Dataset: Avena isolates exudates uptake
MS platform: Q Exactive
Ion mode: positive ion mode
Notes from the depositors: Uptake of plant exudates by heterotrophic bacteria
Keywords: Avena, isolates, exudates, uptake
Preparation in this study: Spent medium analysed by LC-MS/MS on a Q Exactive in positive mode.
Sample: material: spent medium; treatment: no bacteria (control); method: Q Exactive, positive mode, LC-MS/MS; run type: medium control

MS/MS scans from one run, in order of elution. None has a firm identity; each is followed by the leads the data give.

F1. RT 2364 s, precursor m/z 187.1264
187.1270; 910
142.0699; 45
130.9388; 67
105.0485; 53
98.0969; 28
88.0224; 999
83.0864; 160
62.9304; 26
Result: By mass alone: 83.0864 C6H11+. No confident formula. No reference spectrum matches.

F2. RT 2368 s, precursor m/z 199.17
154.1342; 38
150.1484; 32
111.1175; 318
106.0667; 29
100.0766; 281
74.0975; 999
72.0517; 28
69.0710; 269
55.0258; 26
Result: By mass alone: 111.1175 C8H15+, 69.0710 C5H9+. No confident formula. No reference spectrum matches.

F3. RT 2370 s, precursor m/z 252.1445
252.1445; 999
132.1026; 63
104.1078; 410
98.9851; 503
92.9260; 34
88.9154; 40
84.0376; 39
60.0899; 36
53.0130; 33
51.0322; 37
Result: By mass alone: 132.1026 C6H14NO2+, 104.1078 C5H14NO+, 53.0130 C2HN2+. No confident formula. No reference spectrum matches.

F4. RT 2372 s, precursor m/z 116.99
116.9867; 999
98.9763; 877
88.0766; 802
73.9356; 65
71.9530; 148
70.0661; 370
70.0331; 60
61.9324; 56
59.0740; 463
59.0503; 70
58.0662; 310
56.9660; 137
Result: No confident formula. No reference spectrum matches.

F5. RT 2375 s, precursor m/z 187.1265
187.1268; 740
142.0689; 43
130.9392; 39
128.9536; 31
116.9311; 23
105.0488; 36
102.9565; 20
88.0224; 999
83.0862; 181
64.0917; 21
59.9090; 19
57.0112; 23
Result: By mass alone: 83.0862 C6H11+. No confident formula. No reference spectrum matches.

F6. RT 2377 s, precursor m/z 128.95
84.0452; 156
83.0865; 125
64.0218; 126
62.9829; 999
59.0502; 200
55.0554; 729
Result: No confident formula. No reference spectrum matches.

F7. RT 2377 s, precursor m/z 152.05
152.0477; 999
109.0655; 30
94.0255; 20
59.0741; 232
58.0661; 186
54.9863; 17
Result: By mass alone: 58.0661 C3H8N+. No confident formula. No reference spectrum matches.

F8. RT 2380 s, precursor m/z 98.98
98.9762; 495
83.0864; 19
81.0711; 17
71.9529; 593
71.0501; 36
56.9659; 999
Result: Reads as inorganic or metal-containing ion. Confidence 0.80.
